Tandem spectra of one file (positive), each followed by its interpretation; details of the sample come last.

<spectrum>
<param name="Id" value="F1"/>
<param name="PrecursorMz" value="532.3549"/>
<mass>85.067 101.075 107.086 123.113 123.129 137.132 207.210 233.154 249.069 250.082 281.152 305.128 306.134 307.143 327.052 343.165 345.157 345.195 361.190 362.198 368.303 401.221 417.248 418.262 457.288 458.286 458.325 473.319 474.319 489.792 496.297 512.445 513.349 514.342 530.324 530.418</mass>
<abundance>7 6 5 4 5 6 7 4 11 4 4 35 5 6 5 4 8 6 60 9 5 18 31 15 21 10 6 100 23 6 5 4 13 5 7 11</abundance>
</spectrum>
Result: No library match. Ranked ion formulas (unconfirmed): C33H46N3O3+, score 0.23. Observed at 495 s.

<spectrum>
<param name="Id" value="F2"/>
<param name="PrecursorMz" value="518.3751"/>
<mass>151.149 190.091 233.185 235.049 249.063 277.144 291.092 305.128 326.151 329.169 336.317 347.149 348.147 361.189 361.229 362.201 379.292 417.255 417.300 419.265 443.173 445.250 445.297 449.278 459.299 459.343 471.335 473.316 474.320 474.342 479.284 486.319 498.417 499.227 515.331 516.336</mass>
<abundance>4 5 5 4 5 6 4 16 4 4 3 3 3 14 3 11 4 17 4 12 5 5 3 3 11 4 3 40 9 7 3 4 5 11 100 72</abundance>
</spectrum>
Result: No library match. No formula scored well. Losses from the precursor: C2H7N to 473.316, C3H9N to 459.299. Observed at 495 s.

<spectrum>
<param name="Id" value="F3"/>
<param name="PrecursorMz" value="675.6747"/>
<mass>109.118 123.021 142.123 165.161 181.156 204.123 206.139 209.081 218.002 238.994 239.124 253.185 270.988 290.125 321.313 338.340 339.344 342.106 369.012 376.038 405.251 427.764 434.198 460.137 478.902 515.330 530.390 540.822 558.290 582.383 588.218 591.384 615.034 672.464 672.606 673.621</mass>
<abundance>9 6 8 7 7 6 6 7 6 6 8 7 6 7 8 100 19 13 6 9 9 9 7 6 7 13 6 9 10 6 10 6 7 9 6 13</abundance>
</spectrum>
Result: Ion formula C44H87N2O2+; adduct and structure open. This scan alone may not settle the call. (p = 0.94). Observed at 496 s.
Peak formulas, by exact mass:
  142.123: C8H16NO+
  321.313: C22H41O+
  338.340: C22H44NO+

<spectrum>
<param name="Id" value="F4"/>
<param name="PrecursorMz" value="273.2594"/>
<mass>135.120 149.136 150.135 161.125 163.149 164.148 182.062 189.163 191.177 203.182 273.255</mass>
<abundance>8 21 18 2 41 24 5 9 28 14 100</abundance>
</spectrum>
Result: Ion formula C20H33+; adduct and structure open. Observed at 497 s.

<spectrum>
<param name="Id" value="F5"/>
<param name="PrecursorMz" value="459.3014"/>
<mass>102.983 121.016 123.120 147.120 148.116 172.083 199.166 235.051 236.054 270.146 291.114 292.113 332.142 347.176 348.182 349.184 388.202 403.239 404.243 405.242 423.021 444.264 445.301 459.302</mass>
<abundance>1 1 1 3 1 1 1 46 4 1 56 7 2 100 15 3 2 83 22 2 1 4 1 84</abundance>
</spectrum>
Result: Likely formula C28H43O3P ([M+H]+, ion C28H44O3P+). Likely class: Benzene and substituted derivatives. (p = 0.89). Observed at 497 s.
Peak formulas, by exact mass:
  235.051: C12H12O3P+
  291.114: C16H20O3P+
  347.176: C20H28O3P+
  403.239: C24H36O3P+ (C4H8 lost)
  459.302: C28H44O3P+ precursor
Candidates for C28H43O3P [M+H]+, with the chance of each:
  bis(2,4-ditert-butylphenyl) hydrogen phosphite, CC(C)(C)c1ccc(OP(O)Oc2ccc(C(C)(C)C)cc2C(C)(C)C)c(C(C)(C)C)c1: 49%
  bis(3,5-ditert-butylphenyl) hydrogen phosphite, CC(C)(C)c1cc(OP(O)Oc2cc(C(C)(C)C)cc(C(C)(C)C)c2)cc(C(C)(C)C)c1: 3%
  bis(3,4-ditert-butylphenyl) hydrogen phosphite, CC(C)(C)c1ccc(OP(O)Oc2ccc(C(C)(C)C)c(C(C)(C)C)c2)cc1C(C)(C)C: 3%
  not listed: 45%

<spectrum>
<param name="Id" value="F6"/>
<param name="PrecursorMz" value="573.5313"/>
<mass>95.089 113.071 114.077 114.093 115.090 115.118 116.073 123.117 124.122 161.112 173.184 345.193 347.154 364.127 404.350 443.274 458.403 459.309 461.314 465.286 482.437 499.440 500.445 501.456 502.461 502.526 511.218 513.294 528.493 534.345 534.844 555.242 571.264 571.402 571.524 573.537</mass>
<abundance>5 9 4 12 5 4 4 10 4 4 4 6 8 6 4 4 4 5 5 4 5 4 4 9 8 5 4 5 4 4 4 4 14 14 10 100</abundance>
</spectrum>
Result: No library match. No formula scored well. Observed at 497 s.

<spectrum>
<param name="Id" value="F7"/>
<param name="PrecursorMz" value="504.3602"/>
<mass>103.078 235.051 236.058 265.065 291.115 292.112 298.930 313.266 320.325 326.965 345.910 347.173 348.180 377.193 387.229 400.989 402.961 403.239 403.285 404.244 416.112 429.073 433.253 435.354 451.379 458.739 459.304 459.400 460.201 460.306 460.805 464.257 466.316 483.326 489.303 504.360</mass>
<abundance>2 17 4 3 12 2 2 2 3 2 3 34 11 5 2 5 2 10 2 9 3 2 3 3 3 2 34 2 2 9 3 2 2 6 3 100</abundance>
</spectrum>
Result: Best ion formula, uncertain: C32H46N3O2+. This scan alone may not settle the call. Observed at 498 s.

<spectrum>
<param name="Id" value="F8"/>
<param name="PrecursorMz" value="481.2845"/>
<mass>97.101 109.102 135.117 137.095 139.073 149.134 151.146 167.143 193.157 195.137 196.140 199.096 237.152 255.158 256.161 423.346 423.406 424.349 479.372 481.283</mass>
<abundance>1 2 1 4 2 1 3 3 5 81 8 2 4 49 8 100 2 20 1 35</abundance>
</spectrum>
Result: Best ion formula, uncertain: C30H38N2NaO2+. This ion alone may not settle the call. (p = 0.77). Observed at 500 s.
Peak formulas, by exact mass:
  193.157: C11H22NaO+
  195.137: C12H19O2+
  255.158: C15H22NNaO+•
  481.283: C30H38N2NaO2+ precursor

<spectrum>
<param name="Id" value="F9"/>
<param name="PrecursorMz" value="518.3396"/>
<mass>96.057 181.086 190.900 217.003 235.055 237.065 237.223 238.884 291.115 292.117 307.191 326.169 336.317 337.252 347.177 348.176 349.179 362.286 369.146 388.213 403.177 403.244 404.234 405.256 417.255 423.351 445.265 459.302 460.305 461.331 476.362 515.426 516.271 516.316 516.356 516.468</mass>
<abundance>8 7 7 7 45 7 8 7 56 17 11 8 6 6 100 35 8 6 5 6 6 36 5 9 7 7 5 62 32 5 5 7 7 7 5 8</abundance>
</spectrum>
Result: Best ion formula, uncertain: C30H49NO4P+. (p = 0.74). Observed at 500 s.
Peak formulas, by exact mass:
  237.223: C16H29O+
  291.115: C16H20O3P+
  347.177: C20H28O3P+
  362.286: C26H36N+
  404.234: C23H35NO3P+
  405.256: C24H38O3P+
  417.255: C25H38O3P+
  459.302: C28H44O3P+ (C2H5NO lost)

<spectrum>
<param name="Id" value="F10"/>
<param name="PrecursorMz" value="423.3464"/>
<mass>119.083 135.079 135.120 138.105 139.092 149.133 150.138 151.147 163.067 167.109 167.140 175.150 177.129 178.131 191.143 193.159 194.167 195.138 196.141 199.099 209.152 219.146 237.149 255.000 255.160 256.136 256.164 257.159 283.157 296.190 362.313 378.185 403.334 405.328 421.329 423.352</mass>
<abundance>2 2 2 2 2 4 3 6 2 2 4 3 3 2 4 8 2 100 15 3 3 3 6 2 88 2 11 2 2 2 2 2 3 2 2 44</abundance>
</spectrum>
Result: Likely formula C26H46O4 ([M+H]+, ion C26H47O4+). (p = 0.84). Observed at 501 s.
Peak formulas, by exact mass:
  149.133: C11H17+
  151.147: C11H19+
  191.143: C13H19O+
  193.159: C13H21O+
  195.138: C12H19O2+
  237.149: C14H21O3+
  255.160: C14H23O4+

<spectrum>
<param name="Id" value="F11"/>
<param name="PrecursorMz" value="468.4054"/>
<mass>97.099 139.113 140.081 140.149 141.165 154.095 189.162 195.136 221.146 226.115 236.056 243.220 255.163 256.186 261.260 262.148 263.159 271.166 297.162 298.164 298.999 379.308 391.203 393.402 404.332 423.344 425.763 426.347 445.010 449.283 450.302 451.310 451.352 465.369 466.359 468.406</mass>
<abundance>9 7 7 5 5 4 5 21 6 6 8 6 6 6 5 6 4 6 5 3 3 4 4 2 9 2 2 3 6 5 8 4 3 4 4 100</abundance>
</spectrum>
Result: Best ion formula, uncertain: C28H54NO4+. Observed at 501 s.

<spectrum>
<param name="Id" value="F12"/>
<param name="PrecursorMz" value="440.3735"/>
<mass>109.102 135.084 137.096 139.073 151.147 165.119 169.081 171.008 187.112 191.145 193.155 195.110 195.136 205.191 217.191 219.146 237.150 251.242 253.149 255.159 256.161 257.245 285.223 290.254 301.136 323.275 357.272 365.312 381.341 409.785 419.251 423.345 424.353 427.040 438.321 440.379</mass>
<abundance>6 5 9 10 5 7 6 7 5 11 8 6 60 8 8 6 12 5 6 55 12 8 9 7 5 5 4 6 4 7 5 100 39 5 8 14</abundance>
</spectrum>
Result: Best ion formula, uncertain: C26H50NO4+. This scan alone may not settle the call. (p = 0.70). Observed at 502 s.
Peak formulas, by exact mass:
  109.102: C8H13+
  137.096: C9H13O+
  151.147: C11H19+
  187.112: C13H15O+
  255.159: C14H23O4+
  323.275: C24H35+
  423.345: C26H47O4+ (NH3 lost)

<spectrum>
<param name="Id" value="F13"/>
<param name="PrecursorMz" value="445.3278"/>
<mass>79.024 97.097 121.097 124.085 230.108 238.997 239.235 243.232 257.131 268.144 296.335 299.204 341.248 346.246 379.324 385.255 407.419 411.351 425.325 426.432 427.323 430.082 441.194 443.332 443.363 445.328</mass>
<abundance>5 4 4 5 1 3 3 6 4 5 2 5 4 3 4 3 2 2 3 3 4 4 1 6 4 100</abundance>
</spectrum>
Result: Best ion formula, uncertain: C26H46NaO4+. This ion alone may not settle the call. Observed at 503 s.

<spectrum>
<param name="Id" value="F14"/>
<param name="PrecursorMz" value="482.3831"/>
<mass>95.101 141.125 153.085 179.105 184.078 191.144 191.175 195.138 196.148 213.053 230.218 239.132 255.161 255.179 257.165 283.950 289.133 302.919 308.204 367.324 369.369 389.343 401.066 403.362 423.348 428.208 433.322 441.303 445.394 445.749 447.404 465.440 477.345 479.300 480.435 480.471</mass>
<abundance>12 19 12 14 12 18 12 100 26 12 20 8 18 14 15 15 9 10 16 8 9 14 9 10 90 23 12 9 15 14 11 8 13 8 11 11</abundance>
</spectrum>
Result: Best ion formula, uncertain: C28H52NO5+. This scan alone may not settle the call. Observed at 503 s.

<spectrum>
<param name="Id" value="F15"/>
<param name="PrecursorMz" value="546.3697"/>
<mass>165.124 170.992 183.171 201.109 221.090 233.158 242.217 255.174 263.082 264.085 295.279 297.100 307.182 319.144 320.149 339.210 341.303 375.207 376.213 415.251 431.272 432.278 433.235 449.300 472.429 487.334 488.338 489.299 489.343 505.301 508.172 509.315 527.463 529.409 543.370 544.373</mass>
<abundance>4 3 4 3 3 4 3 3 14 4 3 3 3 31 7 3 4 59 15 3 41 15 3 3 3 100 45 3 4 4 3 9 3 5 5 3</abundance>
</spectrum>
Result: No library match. Ranked ion formulas (unconfirmed): C34H48N3O3+, score 0.10. Observed at 505 s.

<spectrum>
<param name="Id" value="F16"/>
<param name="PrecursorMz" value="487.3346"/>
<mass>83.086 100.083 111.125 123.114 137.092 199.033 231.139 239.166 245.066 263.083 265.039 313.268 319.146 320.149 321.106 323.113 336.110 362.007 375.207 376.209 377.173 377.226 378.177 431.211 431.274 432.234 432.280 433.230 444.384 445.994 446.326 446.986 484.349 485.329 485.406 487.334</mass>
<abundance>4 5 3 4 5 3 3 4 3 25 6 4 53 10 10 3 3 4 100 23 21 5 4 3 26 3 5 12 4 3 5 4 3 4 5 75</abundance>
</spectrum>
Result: Likely formula C30H47O3P ([M+H]+, ion C30H48O3P+). Likely class: Benzene and substituted derivatives. This scan alone may not settle the call. (p = 0.91). Observed at 506 s.
Peak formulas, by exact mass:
  83.086: C6H11+
  263.083: C14H16O3P+
  319.146: C18H24O3P+
  375.207: C22H32O3P+
  377.226: C22H34O3P+
  487.334: C30H48O3P+ precursor
Candidates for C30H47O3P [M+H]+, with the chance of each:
  CCP(=O)(Oc1ccc(C(C)(C)C)cc1C(C)(C)C)Oc1ccc(C(C)(C)C)cc1C(C)(C)C (in silico): 7%
  bis(2,4-ditert-butyl-6-methylphenyl) hydrogen phosphite, Cc1cc(C(C)(C)C)cc(C(C)(C)C)c1OP(O)Oc1c(C)cc(C(C)(C)C)cc1C(C)(C)C: 6%
  bis(2,4-ditert-butylphenyl) ethyl phosphite, CCOP(Oc1ccc(C(C)(C)C)cc1C(C)(C)C)Oc1ccc(C(C)(C)C)cc1C(C)(C)C: 4%
  bis(2,6-ditert-butyl-4-methylphenyl) hydrogen phosphite, Cc1cc(C(C)(C)C)c(OP(O)Oc2c(C(C)(C)C)cc(C)cc2C(C)(C)C)c(C(C)(C)C)c1: 4%
  not listed: 79%

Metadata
Sample origin: Homo sapiens
Instrument: maXis
Sample metadata: method: C18 reverse phase, ESI positive, maXis; extract: methanol-water (4:1); clinical group: severe dental caries; material: saliva; dentition stage: Primary
Dataset: Children Saliva
Keywords: Saliva Childhood Caries Health
